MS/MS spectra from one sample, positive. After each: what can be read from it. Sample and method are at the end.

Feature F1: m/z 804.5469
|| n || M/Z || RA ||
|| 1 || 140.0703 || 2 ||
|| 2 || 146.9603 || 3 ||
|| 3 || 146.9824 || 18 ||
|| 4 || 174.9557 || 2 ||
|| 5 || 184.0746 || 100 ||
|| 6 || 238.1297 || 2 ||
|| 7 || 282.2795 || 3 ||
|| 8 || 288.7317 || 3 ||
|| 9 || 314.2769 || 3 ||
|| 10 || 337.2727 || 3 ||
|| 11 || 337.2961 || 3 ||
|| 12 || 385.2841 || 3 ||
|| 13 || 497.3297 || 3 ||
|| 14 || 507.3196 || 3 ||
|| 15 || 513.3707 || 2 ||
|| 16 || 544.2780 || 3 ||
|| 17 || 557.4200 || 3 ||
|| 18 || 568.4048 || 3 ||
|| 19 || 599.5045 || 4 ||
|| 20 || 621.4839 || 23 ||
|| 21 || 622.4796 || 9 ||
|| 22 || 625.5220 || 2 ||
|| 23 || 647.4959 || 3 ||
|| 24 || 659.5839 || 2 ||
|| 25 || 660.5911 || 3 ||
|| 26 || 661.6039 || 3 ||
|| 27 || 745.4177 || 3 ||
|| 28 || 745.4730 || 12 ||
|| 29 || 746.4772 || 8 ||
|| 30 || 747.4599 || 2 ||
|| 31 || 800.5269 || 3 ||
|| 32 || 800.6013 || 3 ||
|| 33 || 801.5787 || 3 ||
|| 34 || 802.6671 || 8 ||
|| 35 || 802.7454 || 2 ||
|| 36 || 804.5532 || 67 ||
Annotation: Tentative composition C46H79NO8P+. A better scan would help confirm this. (p = 0.60). RT 675 s.
Assigned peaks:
m/z 599.5045 C39H67O4+
m/z 746.4772 C42H69NO8P+ (loss of C4H10)
m/z 804.5532 C46H79NO8P+ precursor

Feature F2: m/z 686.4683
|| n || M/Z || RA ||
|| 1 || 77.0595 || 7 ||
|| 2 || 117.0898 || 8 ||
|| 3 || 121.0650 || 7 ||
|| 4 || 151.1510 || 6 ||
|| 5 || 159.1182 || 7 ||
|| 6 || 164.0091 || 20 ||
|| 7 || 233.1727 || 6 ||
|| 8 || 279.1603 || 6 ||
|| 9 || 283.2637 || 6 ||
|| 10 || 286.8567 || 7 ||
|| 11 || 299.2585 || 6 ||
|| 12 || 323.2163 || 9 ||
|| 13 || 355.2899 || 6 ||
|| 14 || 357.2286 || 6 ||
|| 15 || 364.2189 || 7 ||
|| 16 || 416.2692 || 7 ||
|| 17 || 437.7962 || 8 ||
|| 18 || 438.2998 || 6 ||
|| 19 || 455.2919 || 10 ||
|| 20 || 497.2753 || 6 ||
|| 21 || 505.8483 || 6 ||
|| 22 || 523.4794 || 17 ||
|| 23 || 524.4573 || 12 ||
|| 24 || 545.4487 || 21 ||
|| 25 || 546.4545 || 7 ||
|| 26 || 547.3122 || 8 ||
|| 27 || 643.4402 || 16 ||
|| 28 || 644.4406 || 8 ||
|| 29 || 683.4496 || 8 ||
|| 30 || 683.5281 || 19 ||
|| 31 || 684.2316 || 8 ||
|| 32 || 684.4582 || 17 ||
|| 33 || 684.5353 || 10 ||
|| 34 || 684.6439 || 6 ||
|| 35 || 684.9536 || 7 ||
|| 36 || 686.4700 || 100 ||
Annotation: Probably PE 30:0, C35H70NO8P, as [M+Na]+. This ion alone may not settle the call. (p = 0.72). RT 756 s.
Assigned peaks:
m/z 77.0595 C3H9O2+
m/z 117.0898 C6H13O2+
m/z 121.0650 C8H9O+
m/z 159.1182 C12H15+
m/z 164.0091 C2H8NNaO4P+
m/z 233.1727 C12H25O4+
m/z 283.2637 C18H35O2+
m/z 299.2585 C18H35O3+
m/z 438.2998 C21H45NO6P+
m/z 455.2919 C23H45NaO5P+
m/z 686.4700 C35H70NNaO8P+ precursor

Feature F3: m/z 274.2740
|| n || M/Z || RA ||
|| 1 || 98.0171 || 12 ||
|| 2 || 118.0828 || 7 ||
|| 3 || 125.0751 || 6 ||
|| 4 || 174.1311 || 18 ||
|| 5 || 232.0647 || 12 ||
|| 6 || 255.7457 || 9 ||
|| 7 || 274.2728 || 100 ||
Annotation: Tentative composition C16H36NO2+. A better scan would help confirm this. RT 772 s.

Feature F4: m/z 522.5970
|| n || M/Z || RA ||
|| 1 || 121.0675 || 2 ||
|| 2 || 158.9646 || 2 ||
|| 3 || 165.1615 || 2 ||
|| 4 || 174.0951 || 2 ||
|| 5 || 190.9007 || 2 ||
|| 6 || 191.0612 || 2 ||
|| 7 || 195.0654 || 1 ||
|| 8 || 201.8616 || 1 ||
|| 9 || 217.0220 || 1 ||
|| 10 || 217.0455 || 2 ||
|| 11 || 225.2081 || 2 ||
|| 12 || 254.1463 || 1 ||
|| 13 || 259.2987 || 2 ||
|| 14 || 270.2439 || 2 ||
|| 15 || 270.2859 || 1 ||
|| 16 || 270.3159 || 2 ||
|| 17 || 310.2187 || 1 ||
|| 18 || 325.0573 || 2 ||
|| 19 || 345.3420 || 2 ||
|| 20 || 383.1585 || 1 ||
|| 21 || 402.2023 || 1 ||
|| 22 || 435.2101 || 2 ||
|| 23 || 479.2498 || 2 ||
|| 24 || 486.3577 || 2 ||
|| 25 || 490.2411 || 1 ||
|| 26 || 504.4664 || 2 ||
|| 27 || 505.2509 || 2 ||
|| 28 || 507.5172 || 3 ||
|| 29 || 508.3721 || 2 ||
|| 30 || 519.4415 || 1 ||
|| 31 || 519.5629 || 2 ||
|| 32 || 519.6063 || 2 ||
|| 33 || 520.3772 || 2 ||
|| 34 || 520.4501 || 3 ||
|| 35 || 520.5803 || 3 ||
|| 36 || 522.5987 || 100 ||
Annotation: Tentative composition C36H76N+. A better scan would help confirm this. RT 780 s.

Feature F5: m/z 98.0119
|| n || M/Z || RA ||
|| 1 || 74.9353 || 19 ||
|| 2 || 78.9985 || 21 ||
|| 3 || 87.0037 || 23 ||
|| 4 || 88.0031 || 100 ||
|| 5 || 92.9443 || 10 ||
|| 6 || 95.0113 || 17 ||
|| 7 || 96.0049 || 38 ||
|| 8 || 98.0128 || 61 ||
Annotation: Tentative composition C2H3F2O2+. What was isolated is the M+1 isotope of that ion. RT 883 s.

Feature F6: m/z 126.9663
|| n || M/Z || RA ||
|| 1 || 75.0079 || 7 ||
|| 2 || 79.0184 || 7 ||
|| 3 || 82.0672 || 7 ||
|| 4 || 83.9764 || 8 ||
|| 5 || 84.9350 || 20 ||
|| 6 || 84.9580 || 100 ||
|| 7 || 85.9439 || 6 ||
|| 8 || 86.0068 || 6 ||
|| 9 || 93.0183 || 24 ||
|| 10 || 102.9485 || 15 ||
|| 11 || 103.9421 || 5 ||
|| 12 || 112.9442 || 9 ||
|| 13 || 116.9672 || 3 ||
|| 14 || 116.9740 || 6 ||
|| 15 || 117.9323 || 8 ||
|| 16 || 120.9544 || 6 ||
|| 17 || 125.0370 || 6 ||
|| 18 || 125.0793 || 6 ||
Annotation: Unknown. RT 899 s.

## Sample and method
Organism: Mus musculus
Acquired on: maXis
Study design: Mouse liver samples from models of steatohepatitis progressing to hepatocellular carcinoma (MUP-uPA diet model and STAM model) with different immune-deficient genotypes. Metabolomics compares genotypes against wild type.
Preparation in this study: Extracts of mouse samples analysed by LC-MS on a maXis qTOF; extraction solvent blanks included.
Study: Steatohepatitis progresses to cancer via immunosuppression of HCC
